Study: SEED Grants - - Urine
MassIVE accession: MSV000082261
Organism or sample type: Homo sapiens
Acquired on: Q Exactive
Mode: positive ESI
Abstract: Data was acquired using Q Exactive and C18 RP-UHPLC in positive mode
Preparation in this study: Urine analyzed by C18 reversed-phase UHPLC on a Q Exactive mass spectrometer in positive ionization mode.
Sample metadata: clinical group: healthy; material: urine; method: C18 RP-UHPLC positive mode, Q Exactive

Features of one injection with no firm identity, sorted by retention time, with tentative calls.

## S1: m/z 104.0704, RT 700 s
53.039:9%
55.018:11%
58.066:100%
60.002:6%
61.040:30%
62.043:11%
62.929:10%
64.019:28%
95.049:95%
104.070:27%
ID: C4H10NO2+; most likely C4H9NO2 as [M+H]+. No structure assigned.

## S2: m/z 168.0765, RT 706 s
58.066:4% (C3H8N+)
59.061:30% (C2H7N2+)
68.050:7% (C4H6N+)
82.065:4% (C5H8N+ (C2H2N2O2 lost))
83.060:9% (C4H7N2+ (C3H3NO2 lost))
84.044:6% (C4H6NO+ (C3H4N2O lost))
84.056:7% (C3H6N3+ (C4H4O2 lost))
84.081:7% (C5H10N+ (C2N2O2 lost))
85.040:6% (C3H5N2O+ (C4H5NO lost))
85.076:9% (C4H9N2+ (C3HNO2 lost))
86.060:45% (C4H8NO+ (C3H2N2O lost))
97.076:14% (C5H9N2+ (C2HNO2 lost))
108.081:4%
109.076:100% (C6H9N2+ (CHNO2 lost))
110.060:26% (C6H8NO+ (CH2N2O lost))
110.072:5%
110.079:4%
110.096:5%
123.092:7%
124.087:23% (C6H10N3+ (CO2 lost))
125.071:12% (C6H9N2O+ (HNCO lost))
125.082:45%
125.090:14%
125.107:7%
126.066:33% (C5H8N3O+ (C2H2O lost))
126.077:30%
126.086:12%
126.102:23%
127.050:5% (C5H7N2O2+ (C2H3N lost))
127.061:8%
127.087:30%
127.123:6%
150.066:13% (C7H8N3O+ (H2O lost))
150.102:14%
151.087:12%
168.075:11% (C7H10N3O2+ (precursor))
ID: C7H10N3O2+; most likely C7H9N3O2 as [M+H]+. No structure assigned.

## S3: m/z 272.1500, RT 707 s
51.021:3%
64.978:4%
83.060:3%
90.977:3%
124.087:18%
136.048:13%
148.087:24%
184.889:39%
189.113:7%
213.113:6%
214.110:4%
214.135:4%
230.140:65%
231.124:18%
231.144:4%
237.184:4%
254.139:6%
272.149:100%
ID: Neutral losses: C2H2O to 230.140. Low-mass fragments fit 148.087 C8H10N3+, 124.087 C6H10N3+. Formula: undetermined. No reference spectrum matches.

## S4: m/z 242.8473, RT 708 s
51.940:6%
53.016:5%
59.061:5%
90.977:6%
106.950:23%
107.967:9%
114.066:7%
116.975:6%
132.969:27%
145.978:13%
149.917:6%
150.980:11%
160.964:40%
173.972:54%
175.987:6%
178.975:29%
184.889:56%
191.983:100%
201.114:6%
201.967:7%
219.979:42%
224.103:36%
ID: Reads as inorganic or metal-containing ion.

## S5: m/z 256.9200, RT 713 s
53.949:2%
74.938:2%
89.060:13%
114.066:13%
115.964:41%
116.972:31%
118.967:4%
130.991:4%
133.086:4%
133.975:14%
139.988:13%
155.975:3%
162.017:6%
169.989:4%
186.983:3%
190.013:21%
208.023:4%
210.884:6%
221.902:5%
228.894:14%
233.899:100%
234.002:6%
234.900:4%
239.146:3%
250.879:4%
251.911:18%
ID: Reads as inorganic or metal-containing ion.

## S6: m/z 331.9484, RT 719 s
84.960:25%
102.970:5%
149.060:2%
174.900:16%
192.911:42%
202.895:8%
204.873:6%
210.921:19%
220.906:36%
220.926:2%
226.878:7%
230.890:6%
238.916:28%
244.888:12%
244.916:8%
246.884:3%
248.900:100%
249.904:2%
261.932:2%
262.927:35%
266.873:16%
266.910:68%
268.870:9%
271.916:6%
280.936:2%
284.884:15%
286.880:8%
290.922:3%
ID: Reads as inorganic or metal-containing ion.

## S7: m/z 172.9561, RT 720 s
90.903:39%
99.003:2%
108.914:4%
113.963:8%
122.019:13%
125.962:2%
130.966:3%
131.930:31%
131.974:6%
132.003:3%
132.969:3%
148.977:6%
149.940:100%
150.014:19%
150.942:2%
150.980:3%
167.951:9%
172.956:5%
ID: Reads as inorganic or metal-containing ion.

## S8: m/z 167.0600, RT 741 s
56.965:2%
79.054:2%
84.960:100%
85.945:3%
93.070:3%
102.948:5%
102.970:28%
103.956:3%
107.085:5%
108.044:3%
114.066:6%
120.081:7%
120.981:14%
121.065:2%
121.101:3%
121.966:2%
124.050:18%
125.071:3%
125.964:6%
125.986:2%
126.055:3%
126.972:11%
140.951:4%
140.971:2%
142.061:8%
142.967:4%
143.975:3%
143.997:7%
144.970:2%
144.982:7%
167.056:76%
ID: Formula: undetermined. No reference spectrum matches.
